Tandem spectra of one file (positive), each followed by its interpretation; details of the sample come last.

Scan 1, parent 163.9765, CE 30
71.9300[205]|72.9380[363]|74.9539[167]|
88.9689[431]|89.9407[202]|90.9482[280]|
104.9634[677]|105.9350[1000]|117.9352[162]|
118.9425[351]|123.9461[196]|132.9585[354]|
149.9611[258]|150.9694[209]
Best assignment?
Reads as inorganic or metal-containing ion. Observed at 0.2 min.

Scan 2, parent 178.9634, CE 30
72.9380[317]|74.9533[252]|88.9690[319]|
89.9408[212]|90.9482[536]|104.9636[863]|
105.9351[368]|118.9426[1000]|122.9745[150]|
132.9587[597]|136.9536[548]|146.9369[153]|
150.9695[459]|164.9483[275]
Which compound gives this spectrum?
Reads as inorganic or metal-containing ion. Observed at 0.2 min.

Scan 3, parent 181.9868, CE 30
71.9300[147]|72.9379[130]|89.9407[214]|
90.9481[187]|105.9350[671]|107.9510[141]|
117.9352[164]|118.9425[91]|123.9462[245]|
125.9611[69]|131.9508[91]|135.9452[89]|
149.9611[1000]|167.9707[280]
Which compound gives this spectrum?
Reads as inorganic or metal-containing ion. Observed at 0.2 min.

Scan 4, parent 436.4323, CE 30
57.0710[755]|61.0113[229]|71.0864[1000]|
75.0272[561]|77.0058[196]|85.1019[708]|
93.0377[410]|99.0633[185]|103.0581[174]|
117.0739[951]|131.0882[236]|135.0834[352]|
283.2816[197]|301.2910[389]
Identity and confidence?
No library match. Formula: undetermined. Small ions: 85.1019 C6H13+. Observed at 0.2 min.

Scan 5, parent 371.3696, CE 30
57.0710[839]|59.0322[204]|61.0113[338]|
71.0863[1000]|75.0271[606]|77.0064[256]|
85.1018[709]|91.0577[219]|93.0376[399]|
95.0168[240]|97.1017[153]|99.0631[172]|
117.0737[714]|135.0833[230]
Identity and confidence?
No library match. Formula: undetermined. Small ions: 97.1017 C7H13+, 85.1018 C6H13+, 71.0863 C5H11+. Observed at 0.2 min.

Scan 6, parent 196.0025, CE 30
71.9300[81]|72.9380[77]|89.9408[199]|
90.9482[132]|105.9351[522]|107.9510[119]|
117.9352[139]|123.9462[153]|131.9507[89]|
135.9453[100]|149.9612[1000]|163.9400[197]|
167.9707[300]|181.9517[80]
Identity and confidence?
Reads as inorganic or metal-containing ion. Observed at 0.2 min.

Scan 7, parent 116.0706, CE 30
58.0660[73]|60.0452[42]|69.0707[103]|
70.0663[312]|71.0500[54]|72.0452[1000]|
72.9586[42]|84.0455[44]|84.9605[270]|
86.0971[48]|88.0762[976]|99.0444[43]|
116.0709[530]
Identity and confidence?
Ion C5H10NO2+, likely [M+H]+ of C5H9NO2; structure open. Observed at 0.2 min.
Peaks: 58.0660 C3H8N+ loss of C2H2O2 | 60.0452 C2H6NO+ loss of C3H4O | 70.0663 C4H8N+ loss of CH2O2 | 71.0500 C4H7O+ loss of CH3NO | 72.0452 C3H6NO+ loss of C2H4O | 84.0455 C4H6NO+ loss of CH4O | 88.0762 C4H10NO+ loss of CO | 99.0444 C5H7O2+ loss of NH3 | 116.0709 C5H10NO2+ (precursor)

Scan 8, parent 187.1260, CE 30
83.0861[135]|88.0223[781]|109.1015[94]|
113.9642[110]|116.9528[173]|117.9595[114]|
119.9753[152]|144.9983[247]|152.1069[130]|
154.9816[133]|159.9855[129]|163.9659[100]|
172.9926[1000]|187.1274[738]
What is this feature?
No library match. Formula: undetermined. Small ions: 109.1015 C8H13+, 83.0861 C6H11+. Observed at 0.2 min.

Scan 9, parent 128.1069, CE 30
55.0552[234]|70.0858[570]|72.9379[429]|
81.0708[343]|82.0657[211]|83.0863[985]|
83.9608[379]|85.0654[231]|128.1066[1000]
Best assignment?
[M+H]+ of C7H13NO; best candidate, uncertain: N-Cyclohexylformamide, O=CNC1CCCCC1. Observed at 0.2 min.
Peaks: 55.0552 C4H7+ loss of C3H7NO | 81.0708 C6H9+ loss of CH5NO | 82.0657 C5H8N+ loss of C2H6O | 83.0863 C6H11+ loss of CH3NO | 85.0654 C5H9O+ loss of C2H5N | 128.1066 C7H14NO+ (precursor)
Candidates for C7H13NO [M+H]+, with the chance of each: N-Cyclohexylformamide, O=CNC1CCCCC1 0.61 | Cyclohexanecarboxamide, NC(=O)C1CCCCC1 0.17 | something else 0.22

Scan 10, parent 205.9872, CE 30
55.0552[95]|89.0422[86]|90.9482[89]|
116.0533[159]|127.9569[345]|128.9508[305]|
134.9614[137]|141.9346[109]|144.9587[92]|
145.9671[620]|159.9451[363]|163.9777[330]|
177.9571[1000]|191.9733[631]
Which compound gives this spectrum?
Reads as inorganic or metal-containing ion. Observed at 0.2 min.

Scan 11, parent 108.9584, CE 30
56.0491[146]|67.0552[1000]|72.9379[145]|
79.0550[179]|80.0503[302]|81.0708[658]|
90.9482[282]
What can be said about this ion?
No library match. Formula: undetermined. Losses from the precursor: H2O to 90.9482, 2 H2O to 72.9379. Observed at 0.2 min.

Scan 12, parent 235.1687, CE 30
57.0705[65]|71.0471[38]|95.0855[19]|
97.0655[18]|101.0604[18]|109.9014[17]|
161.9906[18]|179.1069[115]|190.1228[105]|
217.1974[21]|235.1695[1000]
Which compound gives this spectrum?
Ion C15H23O2+, likely [M+H]+ of C15H22O2; structure open. Observed at 0.2 min.
Peaks: 57.0705 C4H9+ | 95.0855 C7H11+ | 97.0655 C6H9O+ | 101.0604 C5H9O2+ | 179.1069 C11H15O2+ loss of C4H8 | 235.1695 C15H23O2+ (precursor)
Candidates for C15H22O2 [M+H]+, with the chance of each: 3,5-Ditert-butyl-4-hydroxybenzaldehyde, CC(C)(C)c1cc(C=O)cc(C(C)(C)C)c1O 0.35 | 3,5-Di-tert-butylsalicylaldehyde, CC(C)(C)c1cc(C=O)c(O)c(C(C)(C)C)c1 0.05 | 1-(3-tert-butyl-4-methoxyphenyl)-2-methylpropan-1-one, COc1ccc(C(=O)C(C)C)cc1C(C)(C)C 0.03 | something else 0.57

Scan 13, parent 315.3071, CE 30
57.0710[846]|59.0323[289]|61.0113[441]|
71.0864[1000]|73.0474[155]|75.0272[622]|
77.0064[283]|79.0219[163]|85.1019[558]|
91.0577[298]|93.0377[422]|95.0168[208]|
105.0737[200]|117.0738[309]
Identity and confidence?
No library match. Formula: undetermined. Small ions: 85.1019 C6H13+. Observed at 0.2 min.

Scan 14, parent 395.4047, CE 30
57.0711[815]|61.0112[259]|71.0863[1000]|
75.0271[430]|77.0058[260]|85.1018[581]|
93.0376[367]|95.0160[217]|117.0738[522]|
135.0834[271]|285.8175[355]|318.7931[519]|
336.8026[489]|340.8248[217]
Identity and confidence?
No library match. Formula: undetermined. Small ions: 85.1018 C6H13+, 71.0863 C5H11+. Observed at 0.3 min.

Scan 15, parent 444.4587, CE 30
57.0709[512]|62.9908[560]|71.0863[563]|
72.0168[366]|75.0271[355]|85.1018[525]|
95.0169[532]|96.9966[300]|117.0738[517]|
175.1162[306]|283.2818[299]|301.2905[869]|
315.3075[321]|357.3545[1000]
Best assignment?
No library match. Formula: undetermined. Small ions: 85.1018 C6H13+, 71.0863 C5H11+. Observed at 0.3 min.

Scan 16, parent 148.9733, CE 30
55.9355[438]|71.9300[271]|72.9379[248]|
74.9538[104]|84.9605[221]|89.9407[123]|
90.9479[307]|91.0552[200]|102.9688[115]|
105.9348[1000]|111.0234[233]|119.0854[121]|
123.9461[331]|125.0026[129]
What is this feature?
Reads as inorganic or metal-containing ion. Observed at 0.3 min.

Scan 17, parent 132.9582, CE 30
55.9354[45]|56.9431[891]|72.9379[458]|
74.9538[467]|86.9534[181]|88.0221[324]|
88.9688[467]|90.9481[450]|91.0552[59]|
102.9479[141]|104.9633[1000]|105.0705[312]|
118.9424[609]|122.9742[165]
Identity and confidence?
Reads as inorganic or metal-containing ion. Observed at 0.3 min.

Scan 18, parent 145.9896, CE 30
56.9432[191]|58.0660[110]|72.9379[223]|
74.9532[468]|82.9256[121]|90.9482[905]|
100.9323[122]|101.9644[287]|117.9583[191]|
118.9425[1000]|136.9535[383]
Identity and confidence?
Reads as inorganic or metal-containing ion. Observed at 0.3 min.

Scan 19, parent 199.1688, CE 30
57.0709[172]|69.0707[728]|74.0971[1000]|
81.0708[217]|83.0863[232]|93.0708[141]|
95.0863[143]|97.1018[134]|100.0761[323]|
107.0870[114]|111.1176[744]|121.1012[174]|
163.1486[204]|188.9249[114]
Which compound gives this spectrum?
Ion C12H23O2+, likely [M+H]+ of C12H22O2; structure open. Observed at 0.3 min.
Peaks: 57.0709 C4H9+ | 69.0707 C5H9+ | 81.0708 C6H9+ | 83.0863 C6H11+ | 93.0708 C7H9+ | 95.0863 C7H11+ | 97.1018 C7H13+ | 111.1176 C8H15+ loss of C4H8O2 | 121.1012 C9H13+ loss of C3H10O2 | 163.1486 C12H19+ loss of 2 H2O

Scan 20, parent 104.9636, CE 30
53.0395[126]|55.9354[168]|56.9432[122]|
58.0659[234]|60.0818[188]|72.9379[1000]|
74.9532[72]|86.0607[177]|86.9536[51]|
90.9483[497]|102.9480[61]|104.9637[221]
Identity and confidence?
Likely iron adduct ion: FeCH5O2+. Observed at 0.3 min.

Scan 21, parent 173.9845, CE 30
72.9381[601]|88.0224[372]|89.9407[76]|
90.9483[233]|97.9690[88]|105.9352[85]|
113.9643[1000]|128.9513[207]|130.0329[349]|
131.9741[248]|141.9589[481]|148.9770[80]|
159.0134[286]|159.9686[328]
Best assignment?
Reads as inorganic or metal-containing ion. Observed at 0.3 min.

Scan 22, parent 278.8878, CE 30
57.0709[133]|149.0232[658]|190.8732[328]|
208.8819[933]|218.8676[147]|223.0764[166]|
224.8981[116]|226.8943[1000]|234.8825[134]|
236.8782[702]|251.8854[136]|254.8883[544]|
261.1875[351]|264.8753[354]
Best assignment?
Reads as inorganic or metal-containing ion. Observed at 0.3 min.

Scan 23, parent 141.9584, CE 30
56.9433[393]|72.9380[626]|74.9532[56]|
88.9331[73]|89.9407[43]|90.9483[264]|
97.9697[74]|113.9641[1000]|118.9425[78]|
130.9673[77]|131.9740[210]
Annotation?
Reads as inorganic or metal-containing ion. Observed at 0.3 min.

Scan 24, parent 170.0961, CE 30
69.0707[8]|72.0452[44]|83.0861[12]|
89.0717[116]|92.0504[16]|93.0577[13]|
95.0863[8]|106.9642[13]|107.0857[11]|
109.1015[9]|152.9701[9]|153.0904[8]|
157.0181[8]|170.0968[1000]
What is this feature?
The ion is C12H12N+. Observed at 0.3 min.

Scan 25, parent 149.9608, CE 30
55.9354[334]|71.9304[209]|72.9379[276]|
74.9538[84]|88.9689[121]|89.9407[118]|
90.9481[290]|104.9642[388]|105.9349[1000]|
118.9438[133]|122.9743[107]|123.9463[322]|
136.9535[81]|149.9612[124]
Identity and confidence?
Reads as inorganic or metal-containing ion. Observed at 0.3 min.

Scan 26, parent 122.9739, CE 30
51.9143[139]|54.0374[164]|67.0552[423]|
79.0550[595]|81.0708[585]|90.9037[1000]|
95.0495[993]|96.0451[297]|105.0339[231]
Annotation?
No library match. Formula: undetermined. Observed at 0.3 min.

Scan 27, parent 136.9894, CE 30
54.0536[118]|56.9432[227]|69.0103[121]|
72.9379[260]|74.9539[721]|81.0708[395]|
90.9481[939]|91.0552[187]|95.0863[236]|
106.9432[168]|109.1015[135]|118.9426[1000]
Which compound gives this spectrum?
Reads as inorganic or metal-containing ion. Observed at 0.3 min.

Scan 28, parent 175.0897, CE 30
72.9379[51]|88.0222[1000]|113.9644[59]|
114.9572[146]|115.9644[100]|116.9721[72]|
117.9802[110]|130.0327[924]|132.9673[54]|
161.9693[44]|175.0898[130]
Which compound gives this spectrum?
Ion C7H15N2OS+, likely [M+H]+ of C7H14N2OS; structure open. Observed at 0.3 min.
Peaks: 88.0222 C3H6NS+ loss of C4H9NO | 130.0327 C5H8NOS+ loss of C2H7N | 175.0898 C7H15N2OS+ (precursor)
Candidates for C7H14N2OS [M+H]+, with the chance of each: N,N-dimethylmorpholine-4-carbothioamide, CN(C)C(=S)N1CCOCC1 0.36 | something else 0.64

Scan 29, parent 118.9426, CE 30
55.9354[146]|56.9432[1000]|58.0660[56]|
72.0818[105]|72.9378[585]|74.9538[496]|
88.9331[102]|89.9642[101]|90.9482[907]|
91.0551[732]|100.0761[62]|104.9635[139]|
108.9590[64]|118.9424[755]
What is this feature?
Likely iron adduct ion: FeCH3O3+. Observed at 0.3 min.

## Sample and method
Source: Homo sapiens
Mass spectrometer: Agilent 6545 QTOF
Strain: MDA-MB-231
Extract: 80% methanol
Material: breast cancer cells
Genotype: control (empty vector)
This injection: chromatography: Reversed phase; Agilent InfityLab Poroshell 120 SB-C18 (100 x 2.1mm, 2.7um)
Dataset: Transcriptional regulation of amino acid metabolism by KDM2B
